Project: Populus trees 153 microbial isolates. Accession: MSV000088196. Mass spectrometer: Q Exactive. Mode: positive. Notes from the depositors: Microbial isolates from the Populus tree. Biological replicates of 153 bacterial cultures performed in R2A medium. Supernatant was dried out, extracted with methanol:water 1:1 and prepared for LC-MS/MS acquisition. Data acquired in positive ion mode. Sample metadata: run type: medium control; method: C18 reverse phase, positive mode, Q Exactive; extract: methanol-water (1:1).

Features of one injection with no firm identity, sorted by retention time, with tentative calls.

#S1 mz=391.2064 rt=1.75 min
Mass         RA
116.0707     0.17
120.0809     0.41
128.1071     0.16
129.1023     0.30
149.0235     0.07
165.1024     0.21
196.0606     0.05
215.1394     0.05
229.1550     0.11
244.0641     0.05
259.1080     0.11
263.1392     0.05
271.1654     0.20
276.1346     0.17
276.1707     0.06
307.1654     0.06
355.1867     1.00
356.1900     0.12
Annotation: Best ion formula, uncertain: C17H31N2O8+. This scan alone may not settle the call. Estimated probability 0.71.
Peak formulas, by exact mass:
- m/z 355.1867 C17H27N2O6+ (2 H2O lost)
- m/z 307.1654 C16H23N2O4+ (CH8O4 lost)
- m/z 271.1654 C13H23N2O4+ (C4H8O4 lost)
- m/z 263.1392 C14H19N2O3+ (C3H12O5 lost)
- m/z 259.1080 C14H15N2O3+ (C3H16O5 lost)
- m/z 229.1550 C11H21N2O3+ (C6H10O5 lost)
- m/z 215.1394 C10H19N2O3+ (C7H12O5 lost)
- m/z 196.0606 C9H10NO4+ (C8H21NO4 lost)
- m/z 165.1024 C9H13N2O+
- m/z 149.0235 C8H5O3+
- m/z 128.1071 C7H14NO+
- m/z 116.0707 C5H10NO2+

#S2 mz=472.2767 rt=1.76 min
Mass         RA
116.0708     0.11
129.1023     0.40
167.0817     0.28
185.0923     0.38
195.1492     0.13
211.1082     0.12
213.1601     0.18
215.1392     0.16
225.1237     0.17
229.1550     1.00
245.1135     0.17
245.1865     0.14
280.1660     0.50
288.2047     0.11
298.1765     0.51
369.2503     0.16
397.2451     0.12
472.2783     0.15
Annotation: Ion C21H38N5O7+, likely [M+H]+ of C21H37N5O7; structure open. Estimated probability 0.71.
Peak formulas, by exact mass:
- m/z 472.2783 C21H38N5O7+ (precursor)
- m/z 397.2451 C19H33N4O5+ (C2H5NO2 lost)
- m/z 369.2503 C18H33N4O4+ (C3H5NO3 lost)
- m/z 298.1765 C14H24N3O4+ (C7H14N2O3 lost)
- m/z 280.1660 C14H22N3O3+ (C7H16N2O4 lost)
- m/z 245.1865 C12H25N2O3+
- m/z 245.1135 C10H17N2O5+
- m/z 229.1550 C11H21N2O3+
- m/z 225.1237 C11H17N2O3+
- m/z 215.1392 C10H19N2O3+
- m/z 213.1601 C11H21N2O2+
- m/z 211.1082 C10H15N2O3+
- m/z 195.1492 C11H19N2O+
- m/z 185.0923 C8H13N2O3+
- m/z 167.0817 C8H11N2O2+
- m/z 116.0708 C5H10NO2+

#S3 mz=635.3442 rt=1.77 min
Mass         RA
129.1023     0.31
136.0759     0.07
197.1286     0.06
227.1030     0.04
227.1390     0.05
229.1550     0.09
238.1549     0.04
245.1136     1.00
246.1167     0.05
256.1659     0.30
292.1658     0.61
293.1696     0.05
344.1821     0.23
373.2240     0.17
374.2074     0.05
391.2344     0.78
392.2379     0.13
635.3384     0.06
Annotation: Fragments with one fitting formula: 136.0759 C8H10NO+. Candidate ion formulas, none certain: C35H47N4O7+ (94% of fragment height). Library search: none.

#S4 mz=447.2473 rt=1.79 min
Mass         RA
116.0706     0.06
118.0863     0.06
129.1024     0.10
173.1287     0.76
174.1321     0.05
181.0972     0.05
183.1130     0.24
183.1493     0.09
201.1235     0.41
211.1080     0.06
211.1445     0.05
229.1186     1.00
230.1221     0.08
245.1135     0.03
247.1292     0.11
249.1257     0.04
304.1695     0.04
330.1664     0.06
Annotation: Fragments with one fitting formula: 173.1287 C8H17N2O2+, 118.0863 C5H12NO2+, 116.0706 C5H10NO2+. No formula scored well. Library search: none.

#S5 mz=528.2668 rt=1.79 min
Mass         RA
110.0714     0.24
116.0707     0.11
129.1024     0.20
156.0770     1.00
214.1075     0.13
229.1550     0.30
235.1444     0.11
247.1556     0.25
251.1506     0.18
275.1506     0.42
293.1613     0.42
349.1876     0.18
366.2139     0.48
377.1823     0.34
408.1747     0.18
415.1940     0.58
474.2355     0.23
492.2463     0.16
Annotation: Ion C23H38N5O9+, likely [M+H]+ of C23H37N5O9; structure open. This scan alone may not settle the call. Estimated probability 0.73.
Peak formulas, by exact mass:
- m/z 492.2463 C23H34N5O7+ (2 H2O lost)
- m/z 474.2355 C23H32N5O6+ (3 H2O lost)
- m/z 415.1940 C18H29N3O8+•
- m/z 366.2139 C17H28N5O4+ (C6H10O5 lost)
- m/z 349.1876 C17H25N4O4+ (C6H13NO5 lost)
- m/z 293.1613 C14H21N4O3+
- m/z 275.1506 C14H19N4O2+
- m/z 251.1506 C12H19N4O2+
- m/z 247.1556 C13H19N4O+
- m/z 235.1444 C13H19N2O2+
- m/z 229.1550 C11H21N2O3+
- m/z 214.1075 C10H16NO4+
- m/z 156.0770 C6H10N3O2+
- m/z 116.0707 C5H10NO2+
- m/z 110.0714 C5H8N3+

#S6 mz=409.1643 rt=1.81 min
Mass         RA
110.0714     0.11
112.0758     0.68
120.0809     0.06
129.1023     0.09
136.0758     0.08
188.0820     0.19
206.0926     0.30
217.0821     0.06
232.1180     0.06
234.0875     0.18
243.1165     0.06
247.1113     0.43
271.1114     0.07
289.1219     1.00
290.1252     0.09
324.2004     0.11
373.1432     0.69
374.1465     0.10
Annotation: Best ion formula, uncertain: C16H29N2O8S+. Estimated probability 0.64.
Peak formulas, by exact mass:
- m/z 373.1432 C16H25N2O6S+ (2 H2O lost)
- m/z 289.1219 C12H21N2O4S+ (C4H8O4 lost)
- m/z 271.1114 C12H19N2O3S+ (C4H10O5 lost)
- m/z 247.1113 C10H19N2O3S+ (C6H10O5 lost)
- m/z 243.1165 C11H19N2O2S+ (C5H10O6 lost)
- m/z 232.1180 C10H18NO5+ (C6H11NO3S lost)
- m/z 217.0821 C8H13N2O5+ (C8H16O3S lost)
- m/z 136.0758 C8H10NO+
- m/z 112.0758 C6H10NO+

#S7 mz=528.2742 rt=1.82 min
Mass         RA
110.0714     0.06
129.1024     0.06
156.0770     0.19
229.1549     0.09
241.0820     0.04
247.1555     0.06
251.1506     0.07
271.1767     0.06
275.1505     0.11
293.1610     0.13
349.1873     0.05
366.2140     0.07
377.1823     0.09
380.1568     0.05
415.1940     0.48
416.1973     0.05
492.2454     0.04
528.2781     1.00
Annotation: Fragments with one fitting formula: 156.0770 C6H10N3O2+, 110.0714 C5H8N3+. No formula scored well. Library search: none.

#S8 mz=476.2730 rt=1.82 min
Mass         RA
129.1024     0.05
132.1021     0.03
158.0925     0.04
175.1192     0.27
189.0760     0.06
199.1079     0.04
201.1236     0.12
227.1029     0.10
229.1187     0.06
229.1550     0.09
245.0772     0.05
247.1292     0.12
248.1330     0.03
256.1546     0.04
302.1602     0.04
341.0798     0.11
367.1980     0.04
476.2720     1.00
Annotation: Fragments with one fitting formula: 158.0925 C6H12N3O2+, 132.1021 C6H14NO2+. Candidate ion formulas, none certain: C20H38N5O8+ (83% of fragment height). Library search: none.
